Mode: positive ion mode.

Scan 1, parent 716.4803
73.0643 69 C4H9O+
87.0434 6 C4H7O2+
131.0696 45 C6H11O3+
145.0853 100 C7H13O3+
Call: Ion C34H70NO14+, likely [M+NH4]+ of C34H66O14; structure open. Estimated probability 0.82. tR 9.7 min.

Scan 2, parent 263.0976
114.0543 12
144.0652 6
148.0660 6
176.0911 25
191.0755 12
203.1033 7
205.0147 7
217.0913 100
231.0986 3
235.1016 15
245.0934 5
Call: Mass differences fit CO to 235.1016, CH2O2 to 217.0913. Low-mass fragments fit 114.0543 C5H8NO2+. tR 1.6 min.

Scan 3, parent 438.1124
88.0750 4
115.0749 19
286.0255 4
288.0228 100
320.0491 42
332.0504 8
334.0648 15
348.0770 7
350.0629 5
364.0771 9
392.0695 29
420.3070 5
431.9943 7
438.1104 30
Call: Mass differences fit C2H6O to 392.0695. Low-mass fragments fit 115.0749 C6H11O2+. tR 8.4 min.

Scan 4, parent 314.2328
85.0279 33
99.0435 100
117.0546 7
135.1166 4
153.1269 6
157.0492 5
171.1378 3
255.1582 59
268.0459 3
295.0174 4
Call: Mass differences fit C3H9N to 255.1582. Formula candidates: C17H32NO4+ (71% of fragment height). Assuming C17H32NO4+: fragments: 255.1582 C14H23O4+, 157.0492 C7H9O4+, 153.1269 C10H17O+, 117.0546 C5H9O3+, 99.0435 C5H7O2+, 85.0279 C4H5O2+. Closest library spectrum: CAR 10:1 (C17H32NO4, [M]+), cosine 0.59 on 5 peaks; too weak to name it. tR 7.7 min.

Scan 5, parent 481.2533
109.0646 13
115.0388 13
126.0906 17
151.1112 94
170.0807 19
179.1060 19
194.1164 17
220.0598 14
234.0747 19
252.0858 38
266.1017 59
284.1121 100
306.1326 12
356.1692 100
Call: Low-mass fragments fit 170.0807 C8H12NO3+, 151.1112 C10H15O+, 126.0906 C7H12NO+, 115.0388 C5H7O3+, 109.0646 C7H9O+. Formula candidates: C24H37N2O8+ (97% of fragment height). tR 5.1 min.

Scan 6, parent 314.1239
89.0592 4
99.0435 100 C5H7O2+
101.0590 4
115.0749 4
130.0856 4 C6H12NO2+
145.0857 4
158.1170 5 C8H16NO2+
224.1025 5
255.0493 7 C11H11O7+ loss of C3H9N
269.1592 7
296.1217 5
314.1232 61 C14H20NO7+ (precursor)
Call: Best ion formula, uncertain: C14H20NO7+. Estimated probability 0.64. tR 1.9 min.

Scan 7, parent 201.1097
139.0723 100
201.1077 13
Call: Formula candidates: C8H18NaO4+ (61% of fragment height). tR 0.9 min.

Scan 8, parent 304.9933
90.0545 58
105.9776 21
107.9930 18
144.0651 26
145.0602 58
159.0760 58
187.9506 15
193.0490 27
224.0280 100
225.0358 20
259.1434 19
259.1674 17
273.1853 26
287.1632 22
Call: Mass differences fit SO3 to 225.0358. Low-mass fragments fit 90.0545 C3H8NO2+. tR 1.1 min.

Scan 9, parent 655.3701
126.0908 4
166.0856 13 C9H12NO2+
208.0961 24 C11H14NO3+
224.0729 6
291.1692 100 C16H23N2O3+
292.1725 15
301.1537 7 C17H21N2O3+
305.1844 5 C17H25N2O3+
308.1480 4
323.1953 7 C17H27N2O4+
333.1798 11 C18H25N2O4+
349.1548 8
374.1575 4
Call: Best ion formula, uncertain: C35H51N4O8+. Estimated probability 0.66. tR 8.1 min.

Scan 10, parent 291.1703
83.0851 18 C6H11+
88.0752 15 C4H10NO+
89.0785 5
118.0681 12
126.0909 100 C7H12NO+
165.0906 5 C10H13O2+
166.0858 32 C9H12NO2+
230.1464 11
241.1625 8
263.0815 10
263.1753 3
274.1435 3
275.1302 6
291.1707 38 C16H23N2O3+ (precursor)
Call: Best ion formula, uncertain: C16H23N2O3+. Estimated probability 0.64. tR 5.5 min.

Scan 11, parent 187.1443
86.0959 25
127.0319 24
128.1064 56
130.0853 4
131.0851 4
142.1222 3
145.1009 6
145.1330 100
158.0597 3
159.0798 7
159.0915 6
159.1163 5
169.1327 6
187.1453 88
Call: Mass differences fit C2H2O to 145.1330. Formula candidates: C9H19N2O2+ (51% of fragment height). If right, neutral C9H18N2O2, [M+H]+. Assuming C9H19N2O2+: main product ions: 169.1327 C9H17N2O+, 145.1330 C7H17N2O+, 130.0853 C6H12NO2+, 128.1064 C7H14NO+, 86.0959 C5H12N+. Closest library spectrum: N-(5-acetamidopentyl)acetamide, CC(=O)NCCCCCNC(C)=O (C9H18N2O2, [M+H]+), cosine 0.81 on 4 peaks; too weak to name it. tR 2.0 min.

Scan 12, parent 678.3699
87.0434 7 C4H7O2+
89.0589 7 C4H9O2+
101.0590 7 C5H9O2+
117.0544 19 C5H9O3+
128.9354 5
133.0851 11 C6H13O3+
182.1897 100 C12H24N+
183.1928 12
206.1161 9 C12H16NO2+
257.8420 4
294.2164 12
325.1057 7 C19H17O5+
353.0991 15
660.3276 5
Call: Best ion formula, uncertain: C32H56NO14+. Estimated probability 0.60. tR 5.8 min.

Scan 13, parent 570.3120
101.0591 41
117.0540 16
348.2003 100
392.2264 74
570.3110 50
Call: Low-mass fragments fit 117.0540 C5H9O3+, 101.0591 C5H9O2+. tR 5.3 min.

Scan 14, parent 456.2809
73.0643 16 C4H9O+
115.0749 9 C6H11O2+
116.0786 4
129.0909 10 C7H13O2+
131.0697 100 C6H11O3+
145.0853 31 C7H13O3+
170.0925 5
175.0961 7 C8H15O4+
331.1638 7
331.1996 5
332.1723 5
396.2479 4
424.1783 5
456.2762 82 C20H42NO10+ (precursor)
Call: Best ion formula, uncertain: C20H42NO10+. This ion alone may not settle the call. Estimated probability 0.60. tR 6.9 min.

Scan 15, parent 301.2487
85.0279 4
115.0749 5 C6H11O2+
184.1689 8 C11H22NO+
187.1236 3
238.2158 41 C15H28NO+ loss of CH5NO2
256.2263 100 C15H30NO2+ loss of CH3NO
259.0959 4
277.0062 5
282.0100 7
283.2740 24
290.0143 11
Call: [M+H]+ of C16H32N2O3; a weak lead is CCCCCCCCCCCNC(CCC(N)=O)C(=O)O or something close to it. Estimated probability 0.64. tR 6.8 min.
Structure candidates for C16H32N2O3 [M+H]+, most likely first: CCCCCCCCCCCNC(CCC(N)=O)C(=O)O, p=47%; CCCCCCCCCNCC(=O)NC(C(=O)O)C(C)C, p=7%; something else, p=46%

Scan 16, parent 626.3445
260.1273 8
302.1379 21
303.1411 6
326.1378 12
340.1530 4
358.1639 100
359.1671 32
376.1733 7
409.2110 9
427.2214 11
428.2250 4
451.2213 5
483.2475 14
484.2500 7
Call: Formula candidates: C34H48N3O8+ (93% of fragment height). tR 7.7 min.

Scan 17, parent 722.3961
73.0644 4 C4H9O+
87.0434 10 C4H7O2+
89.0593 11 C4H9O2+
99.0433 4
115.0748 15 C6H11O2+
117.0541 28 C5H9O3+
131.0694 7 C6H11O3+
133.0854 15 C6H13O3+
152.0701 13 C8H10NO2+
153.0734 4
166.0854 4
182.1898 100 C12H24N+
364.1573 4
Call: Best ion formula, uncertain: C34H60NO15+. Estimated probability 0.81. tR 5.8 min.

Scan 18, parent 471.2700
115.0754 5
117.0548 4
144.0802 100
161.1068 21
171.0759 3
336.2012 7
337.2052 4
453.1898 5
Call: Low-mass fragments fit 161.1068 C10H13N2+, 144.0802 C10H10N+. Formula candidates: C23H39N2O8+ (49% of fragment height). tR 3.4 min.

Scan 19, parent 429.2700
59.0487 29 C3H7O+
87.0436 6 C4H7O2+
89.0592 81 C4H9O2+
103.0748 100 C5H11O2+ (piece *CCOCCOC)
107.0698 6 C4H11O3+ (piece *OCCOCCO)
133.0854 53 C6H13O3+
147.1009 20 C7H15O3+ (piece *CCOCCOCCOC)
169.1336 4
177.1119 9 C8H17O4+
Call: Likely nonaethylene glycol monomethyl ether, COCCOCCOCCOCCOCCOCCOCCOCCOCCO (C19H40O10, [M+H]+). Class: Organooxygen compounds. Estimated probability 0.75. tR 4.0 min.
Structure candidates for C19H40O10 [M+H]+, most likely first: nonaethylene glycol monomethyl ether, COCCOCCOCCOCCOCCOCCOCCOCCOCCO, p=75%; something else, p=25%

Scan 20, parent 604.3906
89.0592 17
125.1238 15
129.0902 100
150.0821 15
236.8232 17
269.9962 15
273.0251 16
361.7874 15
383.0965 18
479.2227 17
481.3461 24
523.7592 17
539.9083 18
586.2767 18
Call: The ion is C27H58NO13+. A better scan would help confirm this. tR 6.4 min.

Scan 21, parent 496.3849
57.0695 4
59.0487 4
71.0851 8 C5H11+
85.1006 7 C6H13+
89.0591 14 C4H9O2+
117.0541 100 C5H9O3+
133.0855 9 C6H13O3+
161.0802 10 C7H13O4+
177.1116 4
Call: Likely CCCCCCCCCCCCOCCOCCOCCOCCOCCOCC(=O)OC or a close isomer (C25H50O8, [M+NH4]+). Estimated probability 0.73. tR 10.5 min.
Structure candidates for C25H50O8 [M+NH4]+, most likely first: CCCCCCCCCCCCOCCOCCOCCOCCOCCOCC(=O)OC, p=73%; something else, p=27%

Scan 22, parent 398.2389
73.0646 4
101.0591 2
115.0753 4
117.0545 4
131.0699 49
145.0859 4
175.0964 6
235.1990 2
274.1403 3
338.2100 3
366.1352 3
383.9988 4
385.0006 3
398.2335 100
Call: Low-mass fragments fit 131.0699 C6H11O3+, 117.0545 C5H9O3+, 115.0753 C6H11O2+, 73.0646 C4H9O+. Formula candidates: C17H36NO9+ (37% of fragment height). tR 6.2 min.

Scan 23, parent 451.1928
84.0439 8 C4H6NO+
126.0545 100 C6H8NO2+
138.0545 95 C7H8NO2+
144.0651 46 C6H10NO3+
162.0759 6 C6H12NO4+
168.0651 40 C8H10NO3+
186.0755 37 C8H12NO4+
204.0861 60 C8H14NO5+
217.0921 8
218.0933 8
230.1017 52 C10H16NO5+
248.1124 64 C10H18NO6+
251.1015 9
355.1491 7 C16H23N2O7+ loss of C2H8O4
Call: Best ion formula, uncertain: C18H31N2O11+. Estimated probability 0.69. tR 1.6 min.

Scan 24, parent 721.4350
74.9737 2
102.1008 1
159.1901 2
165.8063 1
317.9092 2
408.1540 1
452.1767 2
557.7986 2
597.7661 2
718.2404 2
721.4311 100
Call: Best ion formula, uncertain: C34H66NaO14+. This ion alone may not settle the call. tR 9.7 min.

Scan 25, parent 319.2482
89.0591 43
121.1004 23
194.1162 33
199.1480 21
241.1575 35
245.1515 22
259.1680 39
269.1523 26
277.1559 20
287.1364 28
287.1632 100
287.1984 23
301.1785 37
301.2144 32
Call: Low-mass fragments fit 89.0591 C4H9O2+. tR 8.9 min.

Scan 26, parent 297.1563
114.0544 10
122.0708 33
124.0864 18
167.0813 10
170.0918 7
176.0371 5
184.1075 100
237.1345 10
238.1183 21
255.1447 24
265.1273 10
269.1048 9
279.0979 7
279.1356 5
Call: Mass differences fit C2H2O to 255.1447, C2H4O2 to 237.1345. Low-mass fragments fit 170.0918 C7H12N3O2+, 167.0813 C8H11N2O2+, 124.0864 C6H10N3+, 122.0708 C6H8N3+, 114.0544 C5H8NO2+. Formula candidates: C13H21N4O4+ (71% of fragment height). tR 0.9 min.

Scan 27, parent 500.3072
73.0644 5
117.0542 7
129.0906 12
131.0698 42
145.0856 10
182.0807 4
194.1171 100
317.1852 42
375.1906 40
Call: Low-mass fragments fit 145.0856 C7H13O3+, 131.0698 C6H11O3+, 129.0906 C7H13O2+, 117.0542 C5H9O3+, 73.0644 C4H9O+. tR 7.0 min.

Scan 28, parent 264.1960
58.0648 1 C3H8N+
91.0537 5 C7H7+
129.0901 1 C7H13O2+
172.1327 10 C9H18NO2+ loss of C7H8
264.1951 100 C16H26NO2+ (precursor)
Call: Ion C16H26NO2+, likely [M]+ of C16H26NO2; structure open. Estimated probability 0.89. tR 5.0 min.
Structure candidates for C16H26NO2 [M]+, most likely first: C[N+](C)(CCCCCCC(=O)O)Cc1ccccc1 (in silico), p=18%; something else, p=82%

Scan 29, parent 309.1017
81.0442 1
84.0802 1 C5H10N+
122.0707 17 C6H8N3+
123.0786 32 C6H9N3+•
124.0821 1
144.0648 1
144.1013 4 C7H14NO2+
214.1429 2
291.1349 3
292.1647 1
309.1007 100 C13H17N4O3S+ (precursor)
Call: Best ion formula, uncertain: C13H17N4O3S+. Estimated probability 0.66. tR 2.8 min.
Structure candidates, most likely first: cycotiamine, CC(=C1CCOC(=O)S1)N(C=O)Cc1cnc(C)nc1N as [M+H]+, p=30%; Cc1ncc(C[n+]2csc(CCOC(=O)O)c2C)c(N)n1 as [M]+ (in silico), p=6%; something else, p=64%

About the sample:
Source given for the study: environmental samples
Acquired on: LTQ Orbitrap Elite
Preparation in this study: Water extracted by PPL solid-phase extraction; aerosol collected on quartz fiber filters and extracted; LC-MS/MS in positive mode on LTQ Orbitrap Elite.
Extract: PPL solid-phase extraction
Material: seawater or river water
Setting: river water (Tijuana River)
Site: Tijuana River
Method: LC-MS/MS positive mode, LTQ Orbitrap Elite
Latitude and longitude as deposited: 32.55 N, 117.08 W
Title: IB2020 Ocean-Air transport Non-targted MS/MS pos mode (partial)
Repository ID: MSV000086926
